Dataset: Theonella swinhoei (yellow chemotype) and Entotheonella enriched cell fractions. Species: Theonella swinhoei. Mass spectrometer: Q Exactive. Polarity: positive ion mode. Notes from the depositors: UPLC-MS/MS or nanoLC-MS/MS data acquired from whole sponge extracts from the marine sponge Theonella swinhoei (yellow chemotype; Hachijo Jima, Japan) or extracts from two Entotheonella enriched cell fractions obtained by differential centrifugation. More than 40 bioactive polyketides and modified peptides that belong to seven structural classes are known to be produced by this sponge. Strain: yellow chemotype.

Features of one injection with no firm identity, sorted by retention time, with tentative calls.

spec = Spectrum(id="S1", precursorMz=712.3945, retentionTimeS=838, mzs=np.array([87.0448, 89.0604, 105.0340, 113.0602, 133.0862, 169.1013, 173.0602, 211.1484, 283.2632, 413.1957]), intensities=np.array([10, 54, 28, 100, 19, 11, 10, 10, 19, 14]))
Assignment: By mass alone: 169.1013 C13H13+, 113.0602 C6H9O2+, 89.0604 C4H9O2+, 87.0448 C4H7O2+. No formula scored well. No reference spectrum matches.

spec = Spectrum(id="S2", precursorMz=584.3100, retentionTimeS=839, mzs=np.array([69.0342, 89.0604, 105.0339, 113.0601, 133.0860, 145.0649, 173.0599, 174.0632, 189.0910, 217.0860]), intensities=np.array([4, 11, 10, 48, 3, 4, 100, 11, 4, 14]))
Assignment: By mass alone: 113.0601 C6H9O2+, 89.0604 C4H9O2+. No formula scored well. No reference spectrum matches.

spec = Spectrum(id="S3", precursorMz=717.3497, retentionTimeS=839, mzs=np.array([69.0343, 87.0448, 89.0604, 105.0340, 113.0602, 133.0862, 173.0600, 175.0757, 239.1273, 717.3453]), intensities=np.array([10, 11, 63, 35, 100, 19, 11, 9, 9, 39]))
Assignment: By mass alone: 113.0602 C6H9O2+, 89.0604 C4H9O2+, 87.0448 C4H7O2+, 69.0343 C4H5O+. Tentative formulas, best first: C38H53O13+ (score 0.67, explains 89%). If right, neutral C38H52O13, [M+H]+. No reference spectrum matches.
